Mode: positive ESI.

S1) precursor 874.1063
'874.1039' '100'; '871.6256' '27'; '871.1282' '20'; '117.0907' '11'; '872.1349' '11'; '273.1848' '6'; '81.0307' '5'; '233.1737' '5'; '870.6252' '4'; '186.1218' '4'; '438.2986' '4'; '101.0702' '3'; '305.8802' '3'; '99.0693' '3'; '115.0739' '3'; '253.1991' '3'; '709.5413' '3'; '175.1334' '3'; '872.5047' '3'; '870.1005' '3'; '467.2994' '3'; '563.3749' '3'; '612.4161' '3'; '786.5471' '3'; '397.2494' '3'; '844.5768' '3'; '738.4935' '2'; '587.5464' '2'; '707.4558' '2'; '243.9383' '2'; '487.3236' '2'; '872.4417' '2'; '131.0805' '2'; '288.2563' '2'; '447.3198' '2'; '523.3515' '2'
Fragments with one fitting formula: 131.0805 C5H11N2O2+, 117.0907 C6H13O2+, 101.0702 C4H9N2O+. No confident formula. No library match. tR 9.1 min.

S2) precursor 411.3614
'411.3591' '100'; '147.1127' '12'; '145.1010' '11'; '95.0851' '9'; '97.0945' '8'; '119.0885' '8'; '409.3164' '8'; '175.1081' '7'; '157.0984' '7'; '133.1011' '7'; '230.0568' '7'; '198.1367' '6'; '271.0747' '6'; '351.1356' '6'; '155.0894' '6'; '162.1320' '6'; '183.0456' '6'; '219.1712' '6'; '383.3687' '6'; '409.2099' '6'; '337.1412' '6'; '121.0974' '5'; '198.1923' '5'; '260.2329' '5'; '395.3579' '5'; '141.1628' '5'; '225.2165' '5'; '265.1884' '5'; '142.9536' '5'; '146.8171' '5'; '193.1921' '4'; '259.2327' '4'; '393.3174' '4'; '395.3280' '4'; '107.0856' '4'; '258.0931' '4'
Ion formula probably C29H47O+. A better scan would help confirm this. tR 9.0 min.

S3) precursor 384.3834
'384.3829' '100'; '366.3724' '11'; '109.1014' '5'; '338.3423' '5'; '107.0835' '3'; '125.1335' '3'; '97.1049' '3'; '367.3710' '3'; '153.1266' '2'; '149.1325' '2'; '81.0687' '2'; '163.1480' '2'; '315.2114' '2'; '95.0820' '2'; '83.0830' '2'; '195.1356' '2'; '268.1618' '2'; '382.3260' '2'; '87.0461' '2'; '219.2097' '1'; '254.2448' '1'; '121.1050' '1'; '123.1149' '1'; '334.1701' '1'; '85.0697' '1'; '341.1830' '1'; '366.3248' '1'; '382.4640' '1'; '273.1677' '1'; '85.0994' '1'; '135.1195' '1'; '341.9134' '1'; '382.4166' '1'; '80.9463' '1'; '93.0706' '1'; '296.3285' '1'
The ion is C24H50NO2+. tR 8.9 min.

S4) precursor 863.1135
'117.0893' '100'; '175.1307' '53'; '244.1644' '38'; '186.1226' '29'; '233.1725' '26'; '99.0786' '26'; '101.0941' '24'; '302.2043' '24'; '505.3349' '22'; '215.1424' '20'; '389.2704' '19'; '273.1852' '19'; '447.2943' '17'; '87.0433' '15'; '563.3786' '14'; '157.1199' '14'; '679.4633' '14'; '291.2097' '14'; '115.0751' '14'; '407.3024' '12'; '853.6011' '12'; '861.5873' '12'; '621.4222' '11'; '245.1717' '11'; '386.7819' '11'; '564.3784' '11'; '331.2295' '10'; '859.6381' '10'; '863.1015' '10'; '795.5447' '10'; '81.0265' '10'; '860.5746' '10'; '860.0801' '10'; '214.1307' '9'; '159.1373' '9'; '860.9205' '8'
Fragments with one fitting formula: 159.1373 C9H19O2+, 115.0751 C6H11O2+, 87.0433 C4H7O2+. No confident formula. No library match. tR 9.1 min.

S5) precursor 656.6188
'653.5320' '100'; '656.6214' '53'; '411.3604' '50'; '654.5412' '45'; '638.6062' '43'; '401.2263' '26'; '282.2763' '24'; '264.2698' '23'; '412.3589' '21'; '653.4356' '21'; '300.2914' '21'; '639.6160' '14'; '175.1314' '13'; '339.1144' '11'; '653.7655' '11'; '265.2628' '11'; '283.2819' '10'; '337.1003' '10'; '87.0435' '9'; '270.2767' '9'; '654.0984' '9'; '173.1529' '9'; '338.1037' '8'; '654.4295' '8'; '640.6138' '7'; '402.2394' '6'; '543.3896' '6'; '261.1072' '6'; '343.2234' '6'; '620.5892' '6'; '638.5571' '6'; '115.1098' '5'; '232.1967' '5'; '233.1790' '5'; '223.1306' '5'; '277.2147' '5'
Neutral losses: H2O to 638.6062. Fragments with one fitting formula: 173.1529 C10H21O2+, 87.0435 C4H7O2+. No confident formula. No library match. tR 9.1 min.

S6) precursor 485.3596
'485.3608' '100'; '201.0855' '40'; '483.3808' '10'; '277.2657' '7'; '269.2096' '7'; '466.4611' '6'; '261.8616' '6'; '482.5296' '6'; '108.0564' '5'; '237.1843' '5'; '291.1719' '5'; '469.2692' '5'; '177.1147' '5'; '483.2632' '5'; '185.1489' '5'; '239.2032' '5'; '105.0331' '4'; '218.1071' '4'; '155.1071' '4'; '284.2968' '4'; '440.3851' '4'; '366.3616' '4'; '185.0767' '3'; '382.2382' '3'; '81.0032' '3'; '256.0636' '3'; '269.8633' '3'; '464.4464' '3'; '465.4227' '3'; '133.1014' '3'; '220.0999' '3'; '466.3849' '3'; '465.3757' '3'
Ion formula probably C31H49O4+. A better scan would help confirm this. tR 9.0 min.

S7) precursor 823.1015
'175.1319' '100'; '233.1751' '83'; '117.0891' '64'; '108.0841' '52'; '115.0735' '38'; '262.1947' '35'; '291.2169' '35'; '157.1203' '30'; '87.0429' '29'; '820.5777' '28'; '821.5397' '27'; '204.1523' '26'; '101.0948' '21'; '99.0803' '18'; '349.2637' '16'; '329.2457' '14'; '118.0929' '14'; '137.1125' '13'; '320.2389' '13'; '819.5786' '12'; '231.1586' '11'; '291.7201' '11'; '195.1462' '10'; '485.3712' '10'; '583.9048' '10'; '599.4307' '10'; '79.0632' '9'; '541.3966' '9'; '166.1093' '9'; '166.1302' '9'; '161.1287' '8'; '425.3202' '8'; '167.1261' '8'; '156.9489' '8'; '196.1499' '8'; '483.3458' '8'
Fragments with one fitting formula: 99.0803 C6H11O+, 87.0429 C4H7O2+. No confident formula. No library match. tR 9.0 min.

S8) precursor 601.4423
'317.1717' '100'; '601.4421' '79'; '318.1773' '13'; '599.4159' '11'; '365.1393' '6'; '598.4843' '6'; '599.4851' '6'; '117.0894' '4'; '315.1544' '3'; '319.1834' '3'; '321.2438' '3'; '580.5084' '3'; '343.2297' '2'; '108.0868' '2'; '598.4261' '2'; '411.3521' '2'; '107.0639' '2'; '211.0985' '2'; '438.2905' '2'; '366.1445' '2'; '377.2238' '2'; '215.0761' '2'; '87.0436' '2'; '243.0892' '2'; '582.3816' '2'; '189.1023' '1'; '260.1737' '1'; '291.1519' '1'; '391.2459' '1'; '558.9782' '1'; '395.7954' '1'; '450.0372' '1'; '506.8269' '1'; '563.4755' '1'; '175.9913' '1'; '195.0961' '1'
Ion formula probably C37H61O6+. A better scan would help confirm this. tR 9.1 min.
Peak formulas, by exact mass: 117.0894 C6H13O2+; 317.1717 C19H25O4+; 601.4421 C37H61O6+ precursor

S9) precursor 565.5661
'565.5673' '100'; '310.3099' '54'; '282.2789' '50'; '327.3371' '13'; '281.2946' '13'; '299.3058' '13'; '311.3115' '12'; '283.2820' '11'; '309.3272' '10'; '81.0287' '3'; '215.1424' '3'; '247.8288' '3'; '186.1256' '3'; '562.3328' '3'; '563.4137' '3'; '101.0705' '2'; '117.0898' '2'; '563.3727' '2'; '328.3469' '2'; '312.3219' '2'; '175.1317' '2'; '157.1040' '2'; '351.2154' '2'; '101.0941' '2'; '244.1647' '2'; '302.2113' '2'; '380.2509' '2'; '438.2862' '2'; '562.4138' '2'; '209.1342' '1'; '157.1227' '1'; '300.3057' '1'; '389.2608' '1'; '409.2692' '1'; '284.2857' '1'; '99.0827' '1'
[M+H]+ of C36H72N2O2; probably N-[2-(hexadecanoylamino)ethyl]octadecanamide, CCCCCCCCCCCCCCCCCC(=O)NCCNC(=O)CCCCCCCCCCCCCCC or a near isomer. Likely class: Fatty Acyls. A better scan would help confirm this. tR 9.0 min.
Chance of each structure for C36H72N2O2 [M+H]+: N-[2-(hexadecanoylamino)ethyl]octadecanamide, CCCCCCCCCCCCCCCCCC(=O)NCCNC(=O)CCCCCCCCCCCCCCC, p=71%; something else, p=29%
Peak formulas, by exact mass: 101.0705 C4H9N2O+; 117.0898 C6H13O2+; 281.2946 C18H37N2+; 282.2789 C18H36NO+; 310.3099 C20H40NO+; 565.5673 C36H73N2O2+ precursor

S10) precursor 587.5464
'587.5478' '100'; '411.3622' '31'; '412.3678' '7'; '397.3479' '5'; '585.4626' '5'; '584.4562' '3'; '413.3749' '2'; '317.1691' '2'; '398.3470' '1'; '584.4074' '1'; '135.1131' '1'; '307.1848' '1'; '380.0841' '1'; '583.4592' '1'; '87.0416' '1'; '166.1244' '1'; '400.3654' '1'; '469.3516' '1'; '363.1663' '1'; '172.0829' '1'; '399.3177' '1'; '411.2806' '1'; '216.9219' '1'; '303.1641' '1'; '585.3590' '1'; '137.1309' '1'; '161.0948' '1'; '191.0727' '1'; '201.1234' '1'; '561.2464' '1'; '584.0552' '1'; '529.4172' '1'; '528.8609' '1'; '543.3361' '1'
The ion is C36H72N2NaO2+. This ion alone may not settle the call. tR 9.0 min.

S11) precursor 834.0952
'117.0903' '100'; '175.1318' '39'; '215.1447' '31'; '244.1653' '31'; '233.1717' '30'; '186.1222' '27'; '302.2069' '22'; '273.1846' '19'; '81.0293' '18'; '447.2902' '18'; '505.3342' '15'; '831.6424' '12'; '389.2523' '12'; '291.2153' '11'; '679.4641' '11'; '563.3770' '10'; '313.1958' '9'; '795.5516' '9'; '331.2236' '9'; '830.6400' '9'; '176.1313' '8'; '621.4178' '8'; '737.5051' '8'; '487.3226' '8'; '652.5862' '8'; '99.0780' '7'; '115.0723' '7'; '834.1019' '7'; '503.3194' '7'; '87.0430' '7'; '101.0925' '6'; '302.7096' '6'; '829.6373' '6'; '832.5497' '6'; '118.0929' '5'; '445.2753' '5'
Fragments with one fitting formula: 87.0430 C4H7O2+. No confident formula. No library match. tR 8.9 min.

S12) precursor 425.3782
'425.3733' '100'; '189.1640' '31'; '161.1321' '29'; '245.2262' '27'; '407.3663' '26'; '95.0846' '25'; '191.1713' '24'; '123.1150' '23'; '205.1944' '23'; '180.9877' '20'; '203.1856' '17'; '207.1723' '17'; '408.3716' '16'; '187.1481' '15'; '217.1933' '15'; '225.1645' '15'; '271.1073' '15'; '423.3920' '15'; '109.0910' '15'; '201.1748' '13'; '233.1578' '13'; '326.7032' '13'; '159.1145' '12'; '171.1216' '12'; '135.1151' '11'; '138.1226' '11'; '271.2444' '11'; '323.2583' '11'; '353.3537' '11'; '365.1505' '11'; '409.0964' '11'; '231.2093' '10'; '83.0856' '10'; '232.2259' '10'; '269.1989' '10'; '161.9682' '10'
Ion formula probably C30H49O+. tR 9.0 min.

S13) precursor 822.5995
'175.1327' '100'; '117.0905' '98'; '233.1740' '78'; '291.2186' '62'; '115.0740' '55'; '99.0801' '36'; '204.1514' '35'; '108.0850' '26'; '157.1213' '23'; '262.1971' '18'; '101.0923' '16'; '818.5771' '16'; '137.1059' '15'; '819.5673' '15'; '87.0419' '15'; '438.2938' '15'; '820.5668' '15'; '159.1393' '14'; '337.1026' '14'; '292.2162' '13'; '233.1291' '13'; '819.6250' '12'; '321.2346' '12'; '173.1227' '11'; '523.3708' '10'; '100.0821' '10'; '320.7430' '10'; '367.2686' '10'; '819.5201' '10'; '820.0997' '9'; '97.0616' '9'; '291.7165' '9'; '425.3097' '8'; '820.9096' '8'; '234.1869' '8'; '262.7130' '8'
Fragments with one fitting formula: 137.1059 C8H13N2+, 117.0905 C6H13O2+, 99.0801 C6H11O+. No confident formula. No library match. tR 8.9 min.

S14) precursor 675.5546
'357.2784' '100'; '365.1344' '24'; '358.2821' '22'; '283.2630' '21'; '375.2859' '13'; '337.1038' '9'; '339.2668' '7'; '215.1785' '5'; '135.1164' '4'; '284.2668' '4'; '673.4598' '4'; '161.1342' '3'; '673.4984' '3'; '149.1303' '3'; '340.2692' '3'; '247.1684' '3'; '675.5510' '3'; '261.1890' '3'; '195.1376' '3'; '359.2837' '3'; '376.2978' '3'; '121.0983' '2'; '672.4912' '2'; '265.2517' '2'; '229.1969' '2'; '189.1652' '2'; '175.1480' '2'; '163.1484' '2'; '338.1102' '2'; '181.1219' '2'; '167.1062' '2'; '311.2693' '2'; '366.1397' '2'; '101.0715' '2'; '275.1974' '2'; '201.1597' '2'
Ion formula probably C42H75O6+. tR 8.9 min.
Chance of each structure for C42H74O6 [M+H]+: CCCCCCC(O)CCCCCCCCCCC(=O)OC1CCC2(C)C(CCC3C2CC(O)C2(C)C(C(C)CCC(=O)O)CCC32)C1 (in silico), p=7%; CCCCCCC(O)CCCCCCCCCCC(=O)OC1CCC2(C)C(C1)CC(O)C1C2CCC2(C)C(C(C)CCC(=O)O)CCC12 (in silico), p=4%; something else, p=89%
Peak formulas, by exact mass: 135.1164 C10H15+; 215.1785 C16H23+; 283.2630 C18H35O2+; 339.2668 C24H35O+; 357.2784 C24H37O2+; 375.2859 C24H39O3+; 675.5510 C42H75O6+ precursor

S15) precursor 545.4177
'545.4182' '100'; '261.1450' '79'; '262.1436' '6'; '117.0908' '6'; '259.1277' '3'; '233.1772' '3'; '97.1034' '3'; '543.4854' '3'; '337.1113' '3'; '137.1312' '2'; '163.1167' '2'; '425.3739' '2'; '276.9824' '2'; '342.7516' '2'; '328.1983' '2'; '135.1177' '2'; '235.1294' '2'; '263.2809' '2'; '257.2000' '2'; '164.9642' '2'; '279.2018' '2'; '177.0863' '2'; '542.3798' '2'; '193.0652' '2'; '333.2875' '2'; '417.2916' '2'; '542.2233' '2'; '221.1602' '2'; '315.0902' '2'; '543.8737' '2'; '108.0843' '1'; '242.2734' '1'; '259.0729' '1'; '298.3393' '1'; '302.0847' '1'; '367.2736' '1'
Likely formula C32H58O5 ([M+Na]+, ion C32H58NaO5+). tR 8.9 min.
Chance of each structure for C32H58O5 [M+Na]+: CCCCCCCCCCCCCCCCCC(=O)OC1CCC(C)C23OC(C)C(CC(O)C12C)C3O (in silico), p=4%; CCCCCCCCCCCCCCCCCC(=O)OC1CCC(O)C2CC(=O)OC(C)CCCCC12 (in silico), p=3%; CCCCCCCCCCCCCCCCCOC1OC2OC3(C)CCC4C(C)CCC(C1C)C24OO3 (in silico), p=3%; something else, p=90%
Peak formulas, by exact mass: 117.0908 C6H13O2+; 261.1450 C14H22NaO3+; 545.4182 C32H58NaO5+ precursor

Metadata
Source: Homo sapiens
Instrument: maXis
Preparation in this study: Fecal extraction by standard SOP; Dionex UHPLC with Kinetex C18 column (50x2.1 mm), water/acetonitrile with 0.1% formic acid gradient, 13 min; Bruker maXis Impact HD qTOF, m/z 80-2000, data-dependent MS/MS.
Sample: material: feces
Study: Danone fermentation study
Tags: fecal, fermentation, fermented foods
Repository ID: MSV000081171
